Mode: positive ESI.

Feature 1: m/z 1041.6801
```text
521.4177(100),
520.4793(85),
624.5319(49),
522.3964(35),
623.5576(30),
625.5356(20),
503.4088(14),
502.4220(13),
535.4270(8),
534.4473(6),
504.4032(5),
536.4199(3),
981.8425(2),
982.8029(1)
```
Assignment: Ion formula probably C52H101N2O14P2+. The selected precursor is its M+2 isotope peak. Observed at 6.9 min.

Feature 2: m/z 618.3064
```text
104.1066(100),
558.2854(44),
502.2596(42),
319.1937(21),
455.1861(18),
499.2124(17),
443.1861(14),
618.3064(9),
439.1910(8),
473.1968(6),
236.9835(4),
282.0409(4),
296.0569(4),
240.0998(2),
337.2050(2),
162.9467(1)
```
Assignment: Mass differences fit C2H4O2 to 558.2854. By mass alone: 104.1066 C5H14NO+. Commonly read as 104.1066 (choline), though other structures fit. Observed at 7.0 min.

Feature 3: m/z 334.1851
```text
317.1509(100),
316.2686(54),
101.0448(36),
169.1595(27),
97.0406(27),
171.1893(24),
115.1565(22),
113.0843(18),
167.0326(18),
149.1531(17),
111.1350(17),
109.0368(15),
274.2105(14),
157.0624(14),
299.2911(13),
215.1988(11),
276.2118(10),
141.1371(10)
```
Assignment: The ion is C15H28NO7+. A better scan would help confirm this. Observed at 7.1 min.

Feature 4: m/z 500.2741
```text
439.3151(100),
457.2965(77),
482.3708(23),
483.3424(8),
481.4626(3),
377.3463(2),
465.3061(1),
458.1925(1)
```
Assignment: Ion formula probably C23H44NNaO7P+. Another ion of the same compound would help confirm this. Some main peaks are unassigned, so the spectrum may be mixed. Observed at 7.1 min.

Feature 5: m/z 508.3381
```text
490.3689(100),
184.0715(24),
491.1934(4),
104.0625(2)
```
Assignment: Ion formula probably C25H51NO7P+. Some main peaks are unassigned, so the spectrum may be mixed. Observed at 7.2 min.

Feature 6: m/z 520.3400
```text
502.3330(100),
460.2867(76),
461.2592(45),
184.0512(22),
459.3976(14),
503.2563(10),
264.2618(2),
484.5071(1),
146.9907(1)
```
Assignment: Ion formula probably C26H51NO7P+. A better scan would help confirm this. Observed at 7.3 min.

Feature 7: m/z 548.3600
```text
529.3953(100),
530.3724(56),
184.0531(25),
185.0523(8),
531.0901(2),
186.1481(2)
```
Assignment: The ion is C28H53NO7P+. The selected precursor is its M+2 isotope peak. Observed at 7.3 min.

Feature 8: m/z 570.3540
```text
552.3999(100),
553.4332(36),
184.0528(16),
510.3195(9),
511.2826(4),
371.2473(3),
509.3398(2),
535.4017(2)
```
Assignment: The ion is C30H53NO7P+. A better scan would help confirm this. Some main peaks are unassigned, so the spectrum may be mixed. Observed at 7.4 min.

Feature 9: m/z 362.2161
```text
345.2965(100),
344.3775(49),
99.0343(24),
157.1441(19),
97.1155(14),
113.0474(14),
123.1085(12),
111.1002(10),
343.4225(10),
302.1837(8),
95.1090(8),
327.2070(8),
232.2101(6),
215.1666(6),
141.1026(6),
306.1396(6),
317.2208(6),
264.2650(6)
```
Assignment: The ion is C17H32NO7+. A better scan would help confirm this. Observed at 7.4 min.

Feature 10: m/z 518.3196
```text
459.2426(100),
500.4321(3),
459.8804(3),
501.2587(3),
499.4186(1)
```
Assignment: The ion is C24H50NNaO7P+. A better scan would help confirm this. Some main peaks are unassigned, so the spectrum may be mixed. Observed at 7.4 min.

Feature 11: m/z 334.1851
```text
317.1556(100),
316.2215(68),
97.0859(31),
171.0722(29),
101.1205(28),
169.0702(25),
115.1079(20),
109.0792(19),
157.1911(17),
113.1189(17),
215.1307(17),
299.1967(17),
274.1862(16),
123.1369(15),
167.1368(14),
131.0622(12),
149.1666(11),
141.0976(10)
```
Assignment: The ion is C15H28NO7+. A better scan would help confirm this. Observed at 7.4 min.

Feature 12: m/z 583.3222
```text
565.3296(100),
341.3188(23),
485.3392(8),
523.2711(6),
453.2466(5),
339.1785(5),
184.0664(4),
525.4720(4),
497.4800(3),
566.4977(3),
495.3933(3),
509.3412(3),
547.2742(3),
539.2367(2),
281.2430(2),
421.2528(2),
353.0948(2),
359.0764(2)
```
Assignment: Ion formula probably C32H48NaO8+. Some main peaks are unassigned, so the spectrum may be mixed. Observed at 7.4 min.

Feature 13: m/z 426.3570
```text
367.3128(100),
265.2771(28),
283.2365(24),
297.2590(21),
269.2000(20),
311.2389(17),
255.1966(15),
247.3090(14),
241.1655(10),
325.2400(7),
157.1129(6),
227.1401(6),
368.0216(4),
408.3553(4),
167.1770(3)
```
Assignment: Ion formula probably C25H48NO4+. A better scan would help confirm this. Observed at 7.5 min.

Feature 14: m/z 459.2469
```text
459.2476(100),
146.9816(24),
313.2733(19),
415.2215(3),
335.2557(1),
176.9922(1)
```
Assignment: Tentatively C=COP(=O)(O)OCC(O)COC(=O)CCCCCCCCCCCCCCC or a related isomer (C21H41O7P, [M+Na]+). Class: Glycerophospholipids. Estimated probability 0.51. Observed at 7.5 min.
Possible structures for C21H41O7P [M+Na]+ (probability): 25% C=COP(=O)(O)OCC(O)COC(=O)CCCCCCCCCCCCCCC | 10% CCCCCCCCCCCCCCCC(=O)OCC(O)COP1(=O)OCCO1 (in silico) | 65% not listed

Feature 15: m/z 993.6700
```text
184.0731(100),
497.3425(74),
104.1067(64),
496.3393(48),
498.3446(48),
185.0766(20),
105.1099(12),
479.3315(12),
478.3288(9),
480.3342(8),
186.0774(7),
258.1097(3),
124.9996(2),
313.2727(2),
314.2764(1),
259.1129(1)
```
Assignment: Ion formula probably C48H101N2O14P2+. The selected precursor is its M+2 isotope peak. Estimated probability 0.54. Observed at 7.6 min.

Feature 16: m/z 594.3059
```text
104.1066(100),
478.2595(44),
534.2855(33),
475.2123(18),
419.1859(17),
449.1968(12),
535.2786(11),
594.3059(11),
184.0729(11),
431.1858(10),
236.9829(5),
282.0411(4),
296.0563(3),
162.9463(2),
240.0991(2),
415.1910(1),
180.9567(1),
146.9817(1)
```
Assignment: Mass differences fit C2H4O2 to 534.2855. By mass alone: 104.1066 C5H14NO+. Commonly read as 104.1066 (choline), though other structures fit. Tentative formulas, best first: C29H49NNaO8S+ (score 0.19, explains 92%). Observed at 7.7 min.

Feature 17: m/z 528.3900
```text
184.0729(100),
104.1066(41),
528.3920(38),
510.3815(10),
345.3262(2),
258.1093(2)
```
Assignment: Mass differences fit H2O to 510.3815. By mass alone: 104.1066 C5H14NO+. Commonly read as 104.1066 (choline), though other structures fit. Observed at 7.7 min.

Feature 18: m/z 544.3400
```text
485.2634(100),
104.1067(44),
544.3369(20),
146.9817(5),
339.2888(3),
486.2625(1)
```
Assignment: A weak lead: LPC 20:4, C28H50NO7P, [M+H]+. A better scan would help confirm this. Estimated probability 0.56. Observed at 7.8 min.

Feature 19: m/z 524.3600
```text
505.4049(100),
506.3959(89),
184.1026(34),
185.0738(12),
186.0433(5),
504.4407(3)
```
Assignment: The ion is C26H53NO7P+. The selected precursor is its M+2 isotope peak. Observed at 7.8 min.

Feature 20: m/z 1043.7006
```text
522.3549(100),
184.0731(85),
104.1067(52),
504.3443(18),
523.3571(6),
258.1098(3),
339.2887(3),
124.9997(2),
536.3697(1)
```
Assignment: Fragment formulas: 184.0731 C5H15NO4P+, 104.1067 C5H14NO+. The ion is C52H105N2O14P2+. Estimated probability 0.99. Observed at 7.8 min.

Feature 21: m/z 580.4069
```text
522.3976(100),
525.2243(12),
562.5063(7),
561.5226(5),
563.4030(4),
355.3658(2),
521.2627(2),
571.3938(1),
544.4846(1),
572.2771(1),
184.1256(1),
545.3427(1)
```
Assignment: Ion formula probably C28H59N3O7P+. A better scan would help confirm this. Some main peaks are unassigned, so the spectrum may be mixed. Observed at 7.8 min.

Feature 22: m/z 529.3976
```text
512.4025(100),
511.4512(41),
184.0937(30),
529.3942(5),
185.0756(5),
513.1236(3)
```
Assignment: Ion formula probably C32H53N2O4+. Some main peaks are unassigned, so the spectrum may be mixed. Observed at 7.9 min.

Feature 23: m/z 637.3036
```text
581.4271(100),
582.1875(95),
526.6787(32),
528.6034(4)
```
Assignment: Ion formula probably C33H51O8P2+. Another ion of the same compound would help confirm this. Some main peaks are unassigned, so the spectrum may be mixed. Observed at 7.9 min.

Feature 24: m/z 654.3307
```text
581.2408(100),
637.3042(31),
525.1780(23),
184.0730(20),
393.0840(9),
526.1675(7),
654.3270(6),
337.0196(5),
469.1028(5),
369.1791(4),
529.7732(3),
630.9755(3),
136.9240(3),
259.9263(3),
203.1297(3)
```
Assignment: Mass differences fit NH3 to 637.3042. Fragments: 637.3042 C33H51O8P2+, 581.2408 C29H43O8P2+, 525.1780 C25H35O8P2+, 184.0730 C5H15NO4P+. Ion formula probably C33H54NO8P2+. Estimated probability 0.58. Observed at 7.9 min.
Possible structures for C33H50O8P2 [M+NH4]+ (probability): 33% CC(C)(C)c1ccc(OP2(=O)OCC3(CO2)COP(=O)(Oc2ccc(C(C)(C)C)cc2C(C)(C)C)OC3)c(C(C)(C)C)c1 | 67% not listed

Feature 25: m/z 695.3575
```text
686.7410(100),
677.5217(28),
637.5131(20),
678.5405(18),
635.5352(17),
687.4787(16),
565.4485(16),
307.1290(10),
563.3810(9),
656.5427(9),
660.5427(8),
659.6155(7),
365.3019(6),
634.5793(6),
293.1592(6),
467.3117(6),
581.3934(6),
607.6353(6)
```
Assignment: Ion formula probably C35H57N2O8P2+. Another ion of the same compound would help confirm this. Some main peaks are unassigned, so the spectrum may be mixed. Observed at 7.9 min.

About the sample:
Instrument: LTQ Velos ETD
Study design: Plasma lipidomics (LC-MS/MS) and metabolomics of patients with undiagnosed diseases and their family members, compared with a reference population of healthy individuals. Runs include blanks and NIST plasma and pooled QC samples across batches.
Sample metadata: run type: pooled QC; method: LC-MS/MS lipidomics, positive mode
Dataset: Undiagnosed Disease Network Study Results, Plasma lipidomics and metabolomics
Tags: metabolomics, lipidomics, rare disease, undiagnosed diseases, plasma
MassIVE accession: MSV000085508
